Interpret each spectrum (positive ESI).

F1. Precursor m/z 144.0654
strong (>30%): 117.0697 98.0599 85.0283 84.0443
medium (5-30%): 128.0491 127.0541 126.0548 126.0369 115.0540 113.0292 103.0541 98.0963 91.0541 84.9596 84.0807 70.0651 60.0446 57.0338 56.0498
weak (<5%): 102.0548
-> Ion formula C6H10NO3+; adduct and structure open. (p = 1.00). Elutes at 1.1 min.
Annotated peaks: 56.0498: C3H6N+ (loss of C3H4O3); 57.0338: C3H5O+ (loss of C3H5NO2); 60.0446: C2H6NO+ (loss of C4H4O2); 70.0651: C4H8N+ (loss of C2H2O3); 84.0443: C4H6NO+ (loss of C2H4O2); 85.0283: C4H5O2+ (loss of C2H5NO); 98.0599: C5H8NO+ (loss of CH2O2); 102.0548: C4H8NO2+ (loss of C2H2O); 126.0548: C6H8NO2+ (loss of H2O)

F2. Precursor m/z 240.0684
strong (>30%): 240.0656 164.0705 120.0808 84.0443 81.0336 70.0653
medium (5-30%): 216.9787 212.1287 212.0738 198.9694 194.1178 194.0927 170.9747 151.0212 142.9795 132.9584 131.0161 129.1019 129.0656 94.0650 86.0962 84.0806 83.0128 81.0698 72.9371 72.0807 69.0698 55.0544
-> Mass differences fit CO to 212.0738. Fragments with one fitting formula: 120.0808 C8H10N+, 94.0650 C6H8N+, 86.0962 C5H12N+, 84.0806 C5H10N+, 84.0443 C4H6NO+, 83.0128 C4H3O2+, 81.0698 C6H9+, 81.0336 C5H5O+, 72.0807 C4H10N+, 70.0653 C4H8N+, 69.0698 C5H9+, 55.0544 C4H7+. Possible markers: 120.0808 (phenylalanine immonium), 86.0962 (leucine or isoleucine immonium), 84.0806 (lysine or pipecolate immonium). Formula candidates: C11H14NO3S+, score 0.24. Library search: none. Elutes at 1.6 min.

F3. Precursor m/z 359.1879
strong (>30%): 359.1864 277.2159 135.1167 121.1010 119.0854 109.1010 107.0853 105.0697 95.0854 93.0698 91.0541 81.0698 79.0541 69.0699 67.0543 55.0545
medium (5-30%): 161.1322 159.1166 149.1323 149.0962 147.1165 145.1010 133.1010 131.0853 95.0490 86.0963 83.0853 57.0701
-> Fragments with one fitting formula: 161.1322 C12H17+, 159.1166 C12H15+, 149.1323 C11H17+, 149.0962 C10H13O+, 147.1165 C11H15+, 145.1010 C11H13+, 135.1167 C10H15+, 133.1010 C10H13+, 131.0853 C10H11+, 121.1010 C9H13+, 119.0854 C9H11+, 109.1010 C8H13+, 107.0853 C8H11+, 105.0697 C8H9+, 95.0854 C7H11+, 95.0490 C6H7O+, 93.0698 C7H9+, 91.0541 C7H7+, 86.0963 C5H12N+, 83.0853 C6H11+, 81.0698 C6H9+, 79.0541 C6H7+, 69.0699 C5H9+, 67.0543 C5H7+, 57.0701 C4H9+, 55.0545 C4H7+. Possible markers: 91.0541 (benzyl or tropylium), 86.0963 (leucine or isoleucine immonium). Formula candidates: C21H28ClN2O+, score 0.15. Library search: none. Elutes at 2.8 min.

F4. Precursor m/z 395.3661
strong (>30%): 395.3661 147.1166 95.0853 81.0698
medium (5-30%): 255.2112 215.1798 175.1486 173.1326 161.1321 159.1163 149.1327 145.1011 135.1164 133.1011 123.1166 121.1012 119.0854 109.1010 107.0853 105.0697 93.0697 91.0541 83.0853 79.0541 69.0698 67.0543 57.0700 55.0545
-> Likely formula C29H50O2 ([M+H-2H2O]+, ion C29H47+). Likely class: Steroids and steroid derivatives. (p = 0.84). Elutes at 3.9 min.
Annotated peaks: 55.0545: C4H7+; 57.0700: C4H9+; 67.0543: C5H7+; 69.0698: C5H9+; 79.0541: C6H7+; 81.0698: C6H9+; 83.0853: C6H11+; 91.0541: C7H7+; 93.0697: C7H9+; 95.0853: C7H11+; 105.0697: C8H9+; 107.0853: C8H11+; 109.1010: C8H13+; 119.0854: C9H11+; 121.1012: C9H13+; 123.1166: C9H15+; 133.1011: C10H13+; 135.1164: C10H15+; 145.1011: C11H13+; 147.1166: C11H15+; 149.1327: C11H17+; 159.1163: C12H15+; 161.1321: C12H17+; 173.1326: C13H17+; 175.1486: C13H19+; 215.1798: C16H23+; 255.2112: C19H27+; 395.3661: precursor

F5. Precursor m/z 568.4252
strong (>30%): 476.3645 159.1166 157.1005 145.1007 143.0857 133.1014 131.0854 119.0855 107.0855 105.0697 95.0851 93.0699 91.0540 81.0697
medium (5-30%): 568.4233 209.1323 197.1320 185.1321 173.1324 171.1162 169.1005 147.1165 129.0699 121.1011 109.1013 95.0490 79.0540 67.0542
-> Fragments with one fitting formula: 173.1324 C13H17+, 171.1162 C13H15+, 169.1005 C13H13+, 159.1166 C12H15+, 157.1005 C12H13+, 147.1165 C11H15+, 145.1007 C11H13+, 143.0857 C11H11+, 133.1014 C10H13+, 131.0854 C10H11+, 129.0699 C10H9+, 121.1011 C9H13+, 119.0855 C9H11+, 109.1013 C8H13+, 107.0855 C8H11+, 105.0697 C8H9+, 95.0851 C7H11+, 95.0490 C6H7O+, 93.0699 C7H9+, 91.0540 C7H7+, 81.0697 C6H9+, 79.0540 C6H7+, 67.0542 C5H7+. Possible markers: 91.0540 (benzyl or tropylium). Formula candidates: C38H54N3O+, score 0.43. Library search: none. Elutes at 4.0 min.

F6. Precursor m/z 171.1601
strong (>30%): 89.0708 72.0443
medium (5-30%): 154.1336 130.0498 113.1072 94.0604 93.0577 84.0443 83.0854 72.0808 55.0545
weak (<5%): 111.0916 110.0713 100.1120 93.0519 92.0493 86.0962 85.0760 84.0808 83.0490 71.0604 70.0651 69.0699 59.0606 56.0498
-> Ion formula probably C8H19N4+. This spectrum alone may not be enough to confirm it. Elutes at 4.2 min.

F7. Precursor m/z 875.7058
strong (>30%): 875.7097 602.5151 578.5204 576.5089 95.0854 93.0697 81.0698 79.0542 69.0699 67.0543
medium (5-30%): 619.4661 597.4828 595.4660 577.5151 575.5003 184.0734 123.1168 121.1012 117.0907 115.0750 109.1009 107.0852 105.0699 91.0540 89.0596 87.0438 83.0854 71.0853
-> Ion formula probably C55H96NaO6+. Elutes at 4.4 min.
Annotated peaks: 67.0543: C5H7+; 69.0699: C5H9+; 71.0853: C5H11+; 79.0542: C6H7+; 81.0698: C6H9+; 83.0854: C6H11+; 87.0438: C4H7O2+; 91.0540: C7H7+; 93.0697: C7H9+; 95.0854: C7H11+; 105.0699: C8H9+; 107.0852: C8H11+; 109.1009: C8H13+; 115.0750: C6H11O2+; 117.0907: C6H13O2+; 121.1012: C9H13+; 123.1168: C9H15+; 575.5003: C35H68NaO4+; 577.5151: C35H70NaO4+; 597.4828: C37H66NaO4+; 875.7097: precursor

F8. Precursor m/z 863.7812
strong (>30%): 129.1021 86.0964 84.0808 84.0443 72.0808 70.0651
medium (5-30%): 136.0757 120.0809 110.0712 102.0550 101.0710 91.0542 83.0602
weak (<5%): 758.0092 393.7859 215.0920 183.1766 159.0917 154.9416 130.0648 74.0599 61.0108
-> Fragments with one fitting formula: 136.0757 C8H10NO+, 129.1021 C6H13N2O+, 120.0809 C8H10N+, 110.0712 C5H8N3+, 102.0550 C4H8NO2+, 101.0710 C4H9N2O+, 91.0542 C7H7+, 86.0964 C5H12N+, 84.0808 C5H10N+, 84.0443 C4H6NO+, 83.0602 C4H7N2+, 72.0808 C4H10N+, 70.0651 C4H8N+. Possible markers: 136.0757 (tyrosine immonium), 120.0809 (phenylalanine immonium), 110.0712 (histidine immonium). No formula scored well. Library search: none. Elutes at 5.9 min.

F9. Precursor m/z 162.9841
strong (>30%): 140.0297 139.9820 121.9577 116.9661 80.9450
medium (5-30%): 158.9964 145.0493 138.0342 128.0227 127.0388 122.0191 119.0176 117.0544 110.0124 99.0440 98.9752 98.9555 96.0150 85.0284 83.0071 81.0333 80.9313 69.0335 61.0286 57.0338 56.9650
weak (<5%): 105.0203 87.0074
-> Likely inorganic or metal-containing ion. A better scan would help confirm this. (p = 0.78). Elutes at 6.0 min.

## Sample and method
Species: Mus musculus
Instrument: Q Exactive
Study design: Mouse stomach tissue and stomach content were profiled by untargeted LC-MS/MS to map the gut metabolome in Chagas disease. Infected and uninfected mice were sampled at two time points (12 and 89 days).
Sample: material: stomach tissue; method: C8 reverse phase, positive ESI, Q Exactive Plus, ddMS2
Dataset: Mice GIMap Stomach Positive
MassIVE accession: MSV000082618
